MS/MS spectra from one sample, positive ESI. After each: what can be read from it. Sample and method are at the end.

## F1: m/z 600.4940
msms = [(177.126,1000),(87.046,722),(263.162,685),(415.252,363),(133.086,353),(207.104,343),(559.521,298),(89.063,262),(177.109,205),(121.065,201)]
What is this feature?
Unknown. RT = 6.5 min

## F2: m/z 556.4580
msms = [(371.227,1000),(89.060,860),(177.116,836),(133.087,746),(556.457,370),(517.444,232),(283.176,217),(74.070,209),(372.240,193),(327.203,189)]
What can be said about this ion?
No confident match or formula. RT = 6.5 min

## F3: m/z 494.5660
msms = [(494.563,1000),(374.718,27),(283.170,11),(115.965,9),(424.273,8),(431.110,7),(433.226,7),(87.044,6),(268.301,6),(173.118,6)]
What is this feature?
No annotation. RT = 6.7 min

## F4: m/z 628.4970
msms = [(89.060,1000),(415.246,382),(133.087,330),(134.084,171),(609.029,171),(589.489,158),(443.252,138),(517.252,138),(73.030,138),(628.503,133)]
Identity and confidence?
Unassigned. RT = 6.8 min

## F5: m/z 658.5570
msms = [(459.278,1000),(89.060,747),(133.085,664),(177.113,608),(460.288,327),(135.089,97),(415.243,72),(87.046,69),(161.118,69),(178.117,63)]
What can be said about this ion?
Unassigned. RT = 6.8 min

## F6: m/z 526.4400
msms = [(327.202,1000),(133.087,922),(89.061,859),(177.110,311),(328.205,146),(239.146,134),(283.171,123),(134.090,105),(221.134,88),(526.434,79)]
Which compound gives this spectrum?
No confident match or formula. RT = 6.8 min

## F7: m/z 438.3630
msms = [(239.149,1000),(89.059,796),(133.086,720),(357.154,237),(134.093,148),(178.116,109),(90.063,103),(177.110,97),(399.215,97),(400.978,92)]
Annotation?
No annotation. RT = 6.8 min

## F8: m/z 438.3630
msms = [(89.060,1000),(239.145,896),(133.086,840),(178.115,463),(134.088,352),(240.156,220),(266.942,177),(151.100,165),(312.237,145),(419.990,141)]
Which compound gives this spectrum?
Unassigned. RT = 6.9 min

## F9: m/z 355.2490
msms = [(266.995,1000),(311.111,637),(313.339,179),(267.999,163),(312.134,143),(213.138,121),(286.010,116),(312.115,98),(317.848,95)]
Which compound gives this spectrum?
Best ion formula, uncertain: C20H35O5+. This scan alone may not settle the call. RT = 6.9 min

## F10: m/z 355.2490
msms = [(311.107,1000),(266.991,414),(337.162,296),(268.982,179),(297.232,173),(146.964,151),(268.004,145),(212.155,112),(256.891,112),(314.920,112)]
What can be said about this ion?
Best ion formula, uncertain: C20H35O5+. This scan alone may not settle the call. RT = 6.9 min

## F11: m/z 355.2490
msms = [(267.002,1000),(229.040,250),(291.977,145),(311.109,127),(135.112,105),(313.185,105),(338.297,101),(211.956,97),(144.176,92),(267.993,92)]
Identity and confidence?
Best ion formula, uncertain: C20H35O5+. This scan alone may not settle the call. RT = 6.9 min

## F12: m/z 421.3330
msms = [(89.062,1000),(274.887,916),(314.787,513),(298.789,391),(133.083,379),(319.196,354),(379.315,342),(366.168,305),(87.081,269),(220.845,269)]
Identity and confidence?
Best ion formula, uncertain: C26H45O4+. RT = 6.9 min

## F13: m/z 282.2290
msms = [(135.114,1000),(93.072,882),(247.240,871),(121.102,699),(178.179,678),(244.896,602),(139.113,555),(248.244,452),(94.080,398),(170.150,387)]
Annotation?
Unknown. RT = 6.9 min

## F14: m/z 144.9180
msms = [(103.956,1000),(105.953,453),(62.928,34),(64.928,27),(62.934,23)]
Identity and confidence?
Likely inorganic or metal-containing ion. (p = 0.80). RT = 6.9 min

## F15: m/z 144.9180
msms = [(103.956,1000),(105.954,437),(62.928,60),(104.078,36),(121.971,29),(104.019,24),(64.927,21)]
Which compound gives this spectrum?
Likely inorganic or metal-containing ion. (p = 0.80). RT = 6.9 min

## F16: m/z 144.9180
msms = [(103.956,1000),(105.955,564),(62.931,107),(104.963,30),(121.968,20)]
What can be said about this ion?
Likely inorganic or metal-containing ion. (p = 0.80). RT = 6.9 min

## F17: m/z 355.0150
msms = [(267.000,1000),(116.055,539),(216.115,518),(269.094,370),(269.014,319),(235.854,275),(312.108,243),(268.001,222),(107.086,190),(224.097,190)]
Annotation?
Mass differences fit C3H2O3 to 269.014. RT = 6.9 min

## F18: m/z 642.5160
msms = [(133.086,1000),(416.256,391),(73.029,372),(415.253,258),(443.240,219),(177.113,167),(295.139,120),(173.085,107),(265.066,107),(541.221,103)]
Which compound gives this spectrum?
Assigned ions: 415.253 C18H39O10+, 177.113 C8H17O4+, 133.086 C6H13O3+, 73.029 C3H5O2+. C33H72NO10+; most likely C33H68O10 as [M+NH4]+. No structure assigned. (p = 0.74). RT = 7.0 min

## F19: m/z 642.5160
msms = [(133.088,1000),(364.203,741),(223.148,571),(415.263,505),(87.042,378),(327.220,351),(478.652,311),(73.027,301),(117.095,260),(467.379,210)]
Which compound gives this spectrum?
Best ion formula, uncertain: C33H72NO10+. RT = 7.0 min

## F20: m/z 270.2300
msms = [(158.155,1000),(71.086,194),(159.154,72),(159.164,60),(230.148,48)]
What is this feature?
Unassigned. RT = 7.0 min

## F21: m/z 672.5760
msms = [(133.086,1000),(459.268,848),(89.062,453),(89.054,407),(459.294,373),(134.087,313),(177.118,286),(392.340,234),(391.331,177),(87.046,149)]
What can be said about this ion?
Not annotated. RT = 7.0 min

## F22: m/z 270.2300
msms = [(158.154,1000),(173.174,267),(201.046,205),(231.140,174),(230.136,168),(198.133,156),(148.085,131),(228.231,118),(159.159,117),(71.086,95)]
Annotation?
Unassigned. RT = 7.0 min

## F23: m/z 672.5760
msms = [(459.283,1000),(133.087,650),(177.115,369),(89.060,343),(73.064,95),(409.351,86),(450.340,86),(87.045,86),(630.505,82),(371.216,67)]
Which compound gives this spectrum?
Unknown. RT = 7.0 min

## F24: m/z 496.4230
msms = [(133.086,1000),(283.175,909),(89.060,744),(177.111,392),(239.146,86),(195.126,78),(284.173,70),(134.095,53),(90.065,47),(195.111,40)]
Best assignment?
C26H58NO7+; most likely C26H54O7 as [M+NH4]+. No structure assigned. (p = 0.90). RT = 7.0 min.
Possible structures for C26H54O7 [M+NH4]+ (probability): 3,6,9,12,15,18-Hexaoxadotriacontan-1-ol, CCCCCCCCCCCCCCOCCOCCOCCOCCOCCOCCO, p=30% | CCCCCCCCCCCCC(C)OCCOCCOCCOCCOCCOCCO (in silico), p=7% | other, p=63%

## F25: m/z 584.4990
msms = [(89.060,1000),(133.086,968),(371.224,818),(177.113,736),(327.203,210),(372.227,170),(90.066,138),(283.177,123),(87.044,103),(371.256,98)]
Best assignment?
Unknown. RT = 7.0 min

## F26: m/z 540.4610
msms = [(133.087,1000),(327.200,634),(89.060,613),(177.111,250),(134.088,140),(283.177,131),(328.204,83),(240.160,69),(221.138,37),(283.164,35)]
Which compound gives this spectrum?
Unknown. RT = 7.1 min

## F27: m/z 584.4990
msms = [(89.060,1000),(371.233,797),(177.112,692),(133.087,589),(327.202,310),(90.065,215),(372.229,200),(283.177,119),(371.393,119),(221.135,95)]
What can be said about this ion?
Unassigned. RT = 7.1 min

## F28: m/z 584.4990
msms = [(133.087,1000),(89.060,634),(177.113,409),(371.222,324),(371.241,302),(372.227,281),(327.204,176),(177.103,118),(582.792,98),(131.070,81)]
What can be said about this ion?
Not annotated. RT = 7.1 min

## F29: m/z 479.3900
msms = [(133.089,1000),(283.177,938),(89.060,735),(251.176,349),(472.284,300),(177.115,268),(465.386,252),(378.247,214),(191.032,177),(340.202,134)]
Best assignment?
Unknown. RT = 7.1 min

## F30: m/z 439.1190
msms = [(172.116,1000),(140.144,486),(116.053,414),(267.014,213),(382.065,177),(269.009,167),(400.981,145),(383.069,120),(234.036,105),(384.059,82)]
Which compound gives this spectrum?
Unknown. RT = 7.2 min

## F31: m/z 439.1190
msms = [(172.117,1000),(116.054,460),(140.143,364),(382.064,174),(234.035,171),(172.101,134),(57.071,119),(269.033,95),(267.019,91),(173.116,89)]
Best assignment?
No annotation. RT = 7.2 min

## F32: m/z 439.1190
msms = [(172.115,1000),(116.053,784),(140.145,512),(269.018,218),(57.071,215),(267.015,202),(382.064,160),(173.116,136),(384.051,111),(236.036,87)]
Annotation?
No confident match or formula. RT = 7.2 min

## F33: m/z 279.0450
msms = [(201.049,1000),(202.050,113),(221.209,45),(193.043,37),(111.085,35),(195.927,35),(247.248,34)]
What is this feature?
Tentative formulas, best first: C12H11N2O4S+ (66% of fragment height). RT = 7.2 min

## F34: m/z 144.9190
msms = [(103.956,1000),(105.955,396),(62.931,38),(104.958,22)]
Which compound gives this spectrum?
Likely inorganic or metal-containing ion. (p = 0.80). RT = 7.4 min

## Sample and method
MS platform: Xevo TQ MS
Sample metadata: run type: blank
Project: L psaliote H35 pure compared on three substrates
